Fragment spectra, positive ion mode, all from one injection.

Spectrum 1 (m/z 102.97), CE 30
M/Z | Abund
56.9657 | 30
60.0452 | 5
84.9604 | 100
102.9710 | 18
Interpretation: Reads as inorganic or metal-containing ion. (p = 0.80). RT 4.2 min.

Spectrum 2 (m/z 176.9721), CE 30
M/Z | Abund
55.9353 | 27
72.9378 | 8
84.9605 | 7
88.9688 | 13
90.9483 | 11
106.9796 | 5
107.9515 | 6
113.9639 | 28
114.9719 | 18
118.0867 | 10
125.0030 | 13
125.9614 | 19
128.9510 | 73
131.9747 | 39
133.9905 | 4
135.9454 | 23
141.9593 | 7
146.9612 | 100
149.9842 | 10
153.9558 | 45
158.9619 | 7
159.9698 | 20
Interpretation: Reads as inorganic or metal-containing ion. (p = 0.80). RT 4.1 min.

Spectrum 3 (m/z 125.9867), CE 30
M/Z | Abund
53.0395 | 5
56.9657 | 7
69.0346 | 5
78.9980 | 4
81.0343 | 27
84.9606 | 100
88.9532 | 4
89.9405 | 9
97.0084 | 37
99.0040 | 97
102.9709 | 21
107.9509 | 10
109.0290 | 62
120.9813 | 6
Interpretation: Reads as inorganic or metal-containing ion. (p = 0.80). RT 4.2 min.

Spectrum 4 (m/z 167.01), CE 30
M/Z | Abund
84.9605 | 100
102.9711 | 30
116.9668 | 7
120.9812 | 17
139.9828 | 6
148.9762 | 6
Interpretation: Likely calcium adduct ion: CaC3H8N2O2Na+. (p = 0.86). RT 4.2 min.

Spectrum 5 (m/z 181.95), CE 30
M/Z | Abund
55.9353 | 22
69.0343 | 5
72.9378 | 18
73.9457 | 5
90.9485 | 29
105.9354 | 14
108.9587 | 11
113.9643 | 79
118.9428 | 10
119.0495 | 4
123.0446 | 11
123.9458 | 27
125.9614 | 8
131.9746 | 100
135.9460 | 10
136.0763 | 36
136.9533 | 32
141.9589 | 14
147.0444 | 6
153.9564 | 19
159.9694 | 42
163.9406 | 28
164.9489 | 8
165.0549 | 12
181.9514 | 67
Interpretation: Reads as inorganic or metal-containing ion. (p = 0.80). RT 4.2 min.

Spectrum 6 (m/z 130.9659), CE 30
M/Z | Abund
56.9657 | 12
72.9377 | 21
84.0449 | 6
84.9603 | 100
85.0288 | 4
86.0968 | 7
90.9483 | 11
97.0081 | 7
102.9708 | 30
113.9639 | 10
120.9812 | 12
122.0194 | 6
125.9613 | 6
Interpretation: Reads as inorganic or metal-containing ion. (p = 0.80). RT 4.2 min.

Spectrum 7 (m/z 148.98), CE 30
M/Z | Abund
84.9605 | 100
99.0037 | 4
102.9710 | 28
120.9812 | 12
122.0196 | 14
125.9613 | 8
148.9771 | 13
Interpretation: Reads as inorganic or metal-containing ion. (p = 0.80). RT 4.2 min.

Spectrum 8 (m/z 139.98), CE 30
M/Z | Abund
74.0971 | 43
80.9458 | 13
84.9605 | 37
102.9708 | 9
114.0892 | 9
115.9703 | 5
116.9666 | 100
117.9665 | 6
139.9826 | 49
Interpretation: Reads as inorganic or metal-containing ion. (p = 0.80) The spectrum may be mixed. RT 4.2 min.

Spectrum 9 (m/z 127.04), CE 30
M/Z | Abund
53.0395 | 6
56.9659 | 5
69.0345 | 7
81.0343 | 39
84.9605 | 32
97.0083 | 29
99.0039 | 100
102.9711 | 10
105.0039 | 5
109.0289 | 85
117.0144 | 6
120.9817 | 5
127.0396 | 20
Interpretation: Fragments with one fitting formula: 81.0343 C5H5O+, 69.0345 C4H5O+, 53.0395 C4H5+. RT 4.2 min.

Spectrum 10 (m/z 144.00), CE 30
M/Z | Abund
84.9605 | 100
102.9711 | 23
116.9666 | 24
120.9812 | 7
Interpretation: Reads as inorganic or metal-containing ion. (p = 0.80). RT 4.2 min.

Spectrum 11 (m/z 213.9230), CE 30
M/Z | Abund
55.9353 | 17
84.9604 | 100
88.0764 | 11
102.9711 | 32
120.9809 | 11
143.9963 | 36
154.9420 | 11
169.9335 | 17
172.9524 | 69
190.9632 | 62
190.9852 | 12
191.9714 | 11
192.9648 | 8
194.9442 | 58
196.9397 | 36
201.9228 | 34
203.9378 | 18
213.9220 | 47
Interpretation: Reads as inorganic or metal-containing ion. (p = 0.80). RT 4.1 min.

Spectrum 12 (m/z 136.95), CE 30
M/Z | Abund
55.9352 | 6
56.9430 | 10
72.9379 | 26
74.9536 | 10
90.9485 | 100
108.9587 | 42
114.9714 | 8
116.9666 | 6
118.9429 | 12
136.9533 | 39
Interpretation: Reads as inorganic or metal-containing ion. (p = 0.80). RT 4.2 min.

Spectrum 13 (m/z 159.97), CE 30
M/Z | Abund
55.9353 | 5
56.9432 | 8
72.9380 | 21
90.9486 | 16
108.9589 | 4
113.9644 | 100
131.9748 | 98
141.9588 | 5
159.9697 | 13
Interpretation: Reads as inorganic or metal-containing ion. (p = 0.80). RT 4.2 min.

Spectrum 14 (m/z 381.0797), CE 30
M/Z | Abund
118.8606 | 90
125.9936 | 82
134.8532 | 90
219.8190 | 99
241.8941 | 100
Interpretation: Reads as inorganic or metal-containing ion. (p = 0.65). RT 4.2 min.

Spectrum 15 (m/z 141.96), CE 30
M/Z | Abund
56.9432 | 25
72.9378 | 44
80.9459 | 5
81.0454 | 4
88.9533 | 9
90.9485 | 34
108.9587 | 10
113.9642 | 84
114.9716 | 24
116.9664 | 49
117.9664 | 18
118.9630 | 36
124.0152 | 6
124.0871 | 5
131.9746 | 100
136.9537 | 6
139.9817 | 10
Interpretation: Reads as inorganic or metal-containing ion. (p = 0.80). RT 4.2 min.

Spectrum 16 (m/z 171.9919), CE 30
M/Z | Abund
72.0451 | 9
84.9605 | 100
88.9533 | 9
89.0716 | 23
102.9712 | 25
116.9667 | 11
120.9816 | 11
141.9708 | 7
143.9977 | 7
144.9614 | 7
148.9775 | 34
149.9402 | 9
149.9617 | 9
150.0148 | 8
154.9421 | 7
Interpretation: Likely calcium adduct ion: CaC5H5N2ONa+. (p = 0.54). RT 4.2 min.

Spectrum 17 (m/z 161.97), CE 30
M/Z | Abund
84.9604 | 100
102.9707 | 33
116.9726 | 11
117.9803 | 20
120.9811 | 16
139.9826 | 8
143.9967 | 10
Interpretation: Reads as inorganic or metal-containing ion. (p = 0.80). RT 4.2 min.

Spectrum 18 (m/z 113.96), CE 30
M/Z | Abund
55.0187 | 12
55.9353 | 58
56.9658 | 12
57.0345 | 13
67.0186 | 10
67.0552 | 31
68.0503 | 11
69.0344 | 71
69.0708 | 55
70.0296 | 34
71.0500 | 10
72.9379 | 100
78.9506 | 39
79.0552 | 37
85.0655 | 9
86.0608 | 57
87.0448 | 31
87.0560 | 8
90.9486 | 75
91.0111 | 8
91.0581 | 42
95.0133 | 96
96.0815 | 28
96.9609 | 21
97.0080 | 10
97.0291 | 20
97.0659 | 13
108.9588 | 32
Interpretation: No confident match or formula. RT 4.2 min.

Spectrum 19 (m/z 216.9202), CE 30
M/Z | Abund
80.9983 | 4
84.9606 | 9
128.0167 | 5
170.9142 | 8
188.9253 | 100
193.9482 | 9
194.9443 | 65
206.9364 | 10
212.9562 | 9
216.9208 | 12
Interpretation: Reads as inorganic or metal-containing ion. (p = 0.80). RT 4.2 min.

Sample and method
Source: Zea mays
Instrument: Thermo Q Exactive Orbitrap
Run details: treatment: control temperature (normal day / normal night); time: 16 days after pollination; method: positive mode; material: Maize kernel; chromatography: Reversed phase; ACE Excel 2 C18-PFP (100 x 2.1mm, 2um)
Title: 2014 Biotron Experiment Metabolites
